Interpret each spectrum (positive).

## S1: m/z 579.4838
TALL (> 30 %): 89.0600 / 133.0867 / 177.1153 / 325.3086 / 559.4669
MEDIUM (10–30 %): 85.1011 [C6H13+] / 87.0440 [C4H7O2+] / 97.1012 [C7H13+] / 117.0914 [C6H13O2+] / 221.1478 / 239.1485 / 327.2019 [C14H31O8+] / 558.4513 / 560.4733
SHORT (≤ 10 %): 81.0665 / 91.0782 / 95.0857 [C7H11+] / 96.0897 / 99.0795 / 107.0722 / 109.1025 [C8H13+] / 111.1163 / 113.1323 [C8H17+] / 117.0687 / 151.1506 / 175.1514 / 178.1202 / 195.1292 / 233.2270 [C17H29+] / 279.2475 / 280.2318 / 326.3164 / 341.3380 / 390.3527 / 391.3576 / 541.4667
Call: Best ion formula, uncertain: C32H67O8+. (p = 0.81). RT = 424 s.
Chance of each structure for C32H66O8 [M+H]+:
  CCCCCCCCCCCCCCCCCCOCCOCCOCCOCCOCCOCCOCCO 38%
  other 62%

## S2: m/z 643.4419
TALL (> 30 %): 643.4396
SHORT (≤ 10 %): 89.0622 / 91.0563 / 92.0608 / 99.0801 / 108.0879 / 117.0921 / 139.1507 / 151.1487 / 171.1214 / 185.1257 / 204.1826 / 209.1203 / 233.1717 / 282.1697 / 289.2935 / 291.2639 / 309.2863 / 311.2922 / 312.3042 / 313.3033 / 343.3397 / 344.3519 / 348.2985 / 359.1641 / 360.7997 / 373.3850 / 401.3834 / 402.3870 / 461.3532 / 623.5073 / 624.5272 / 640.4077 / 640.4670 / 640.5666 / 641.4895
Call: Best ion formula, uncertain: C33H64NaO10+. This ion alone may not settle the call. RT = 425 s

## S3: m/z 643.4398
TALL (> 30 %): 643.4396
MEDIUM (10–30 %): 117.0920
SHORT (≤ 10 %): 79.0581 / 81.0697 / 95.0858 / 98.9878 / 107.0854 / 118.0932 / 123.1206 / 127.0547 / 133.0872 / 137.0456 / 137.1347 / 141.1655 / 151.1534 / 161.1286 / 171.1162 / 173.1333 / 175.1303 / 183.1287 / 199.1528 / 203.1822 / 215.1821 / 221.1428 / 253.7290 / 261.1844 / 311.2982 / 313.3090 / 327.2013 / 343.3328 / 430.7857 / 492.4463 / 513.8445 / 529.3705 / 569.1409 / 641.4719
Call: Fragments with one fitting formula: 173.1333 C13H17+, 133.0872 C6H13O3+, 127.0547 C10H7+, 117.0920 C6H13O2+, 107.0854 C8H11+, 95.0858 C7H11+, 81.0697 C6H9+. Possible markers: 133.0872 (polyethylene glycol unit). RT = 426 s

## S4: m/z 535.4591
TALL (> 30 %): 89.0603 / 133.0865
MEDIUM (10–30 %): 85.1038 / 101.0971 [C6H13O+] / 145.1226 [C8H17O2+] / 177.1136 / 283.1820 / 329.3097
SHORT (≤ 10 %): 79.0532 / 90.0627 / 91.0766 [C4H11O2+] / 96.0898 / 97.0995 / 102.1015 / 111.1181 [C8H15+] / 113.1335 [C8H17+] / 117.0945 / 120.0824 / 121.1031 / 123.1139 / 127.1510 / 146.1285 / 150.0551 / 161.1228 / 162.1399 / 177.1589 / 183.2101 / 189.1500 [C10H21O3+] / 197.2262 / 203.1790 / 241.2591 / 297.2211 / 311.2952 / 339.2401 [C16H35O7+] / 431.1895 / 475.3122
Call: Best ion formula, uncertain: C30H63O7+. This scan alone may not settle the call. (p = 0.71). RT = 427 s.
Chance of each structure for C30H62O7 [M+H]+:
  CCCCCCCCCCCCCCCCCCOCCOCCOCCOCCOCCOCCO 27%
  other 73%

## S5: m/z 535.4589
TALL (> 30 %): 89.0608 / 133.0875
MEDIUM (10–30 %): 85.1011 [C6H13+] / 101.0977 [C6H13O+] / 177.1148 / 535.4633 [C30H63O7+ precursor]
SHORT (≤ 10 %): 83.0859 [C6H11+] / 90.0651 / 97.1017 / 99.1167 [C7H15+] / 107.0698 / 111.1188 / 113.1342 / 117.0937 / 121.0971 / 125.1365 / 127.1519 / 131.0717 / 137.1308 / 145.1207 / 151.0928 / 180.0985 / 183.2151 / 195.1294 / 197.2278 / 221.1393 / 239.1507 [C10H23O6+] / 241.1963 / 253.2905 / 283.1732 / 325.3135 / 340.3611 / 385.3781 / 443.3780 / 444.3761 / 447.4249
Call: Best ion formula, uncertain: C30H63O7+. This scan alone may not settle the call. (p = 0.71). RT = 429 s.
Chance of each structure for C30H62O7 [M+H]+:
  CCCCCCCCCCCCCCCCCCOCCOCCOCCOCCOCCOCCO 27%
  other 73%

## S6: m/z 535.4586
TALL (> 30 %): 89.0606 / 133.0868
MEDIUM (10–30 %): 85.1022 [C6H13+] / 155.1815 / 177.1137 / 283.1771 [C12H27O7+] / 284.1843 / 535.4617 [C30H63O7+ precursor]
SHORT (≤ 10 %): 81.0724 / 86.1051 / 90.0632 / 97.0975 / 99.1179 [C7H15+] / 101.0970 [C6H13O+] / 107.0699 [C4H11O3+] / 111.1192 / 113.1333 [C8H17+] / 125.1343 / 127.0587 / 127.1494 [C9H19+] / 134.0873 / 145.1258 / 149.1348 / 151.1022 / 169.1892 / 178.1183 / 195.1189 / 197.2283 [C14H29+] / 221.1422 / 224.2000 / 239.1470 / 292.3029 / 325.2807 / 325.3119 / 326.3124 / 339.2541
Call: Best ion formula, uncertain: C30H63O7+. This scan alone may not settle the call. (p = 0.71). RT = 430 s.
Chance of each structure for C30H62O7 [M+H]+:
  CCCCCCCCCCCCCCCCCCOCCOCCOCCOCCOCCOCCO 27%
  other 73%

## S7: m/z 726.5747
TALL (> 30 %): 339.3272 [C22H43O2+]
MEDIUM (10–30 %): 340.3305 / 709.5460 / 726.5757 [C38H80NO11+ precursor]
SHORT (≤ 10 %): 89.0587 / 95.0857 / 107.0736 / 117.0896 / 121.1038 / 133.0868 / 147.1177 / 177.1134 / 221.1387 / 283.1716 / 311.2944 / 312.2979 / 341.3331 / 383.3543 / 471.4086 / 568.4973 / 710.5474 / 711.5510 / 723.4981 / 724.4979
Call: Ion C38H80NO11+, likely [M+NH4]+ of C38H76O11; structure open. (p = 0.76). RT = 432 s.
Chance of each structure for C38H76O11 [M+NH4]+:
  CCCCCCCCC=CCCCCCCCCOCCOCCOCCOCCOCCOCCOCCOCCOCCOCCO 23%
  CCCCCCCCCCCCCCCCCCCC(=O)OCCOCCOCCOCCOCCOCCOCCOCCOCCO (in silico) 11%
  other 66%

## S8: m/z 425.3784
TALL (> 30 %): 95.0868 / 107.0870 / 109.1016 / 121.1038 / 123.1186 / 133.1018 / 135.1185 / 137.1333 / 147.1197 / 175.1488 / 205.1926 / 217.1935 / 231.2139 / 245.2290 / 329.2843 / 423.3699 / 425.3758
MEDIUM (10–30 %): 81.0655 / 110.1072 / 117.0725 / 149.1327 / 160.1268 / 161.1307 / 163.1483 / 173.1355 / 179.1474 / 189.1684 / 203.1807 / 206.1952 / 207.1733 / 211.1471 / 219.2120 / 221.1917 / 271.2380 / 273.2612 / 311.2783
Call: Fragments with one fitting formula: 163.1483 C12H19+, 149.1327 C11H17+, 137.1333 C10H17+, 133.1018 C10H13+, 109.1016 C8H13+, 107.0870 C8H11+, 95.0868 C7H11+. RT = 435 s

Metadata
Organism or sample type: Homo sapiens
Mass spectrometer: maXis
Material: feces (swab extract)
Extract: 90% ethanol
Title: AMG 500 09202016
Tags: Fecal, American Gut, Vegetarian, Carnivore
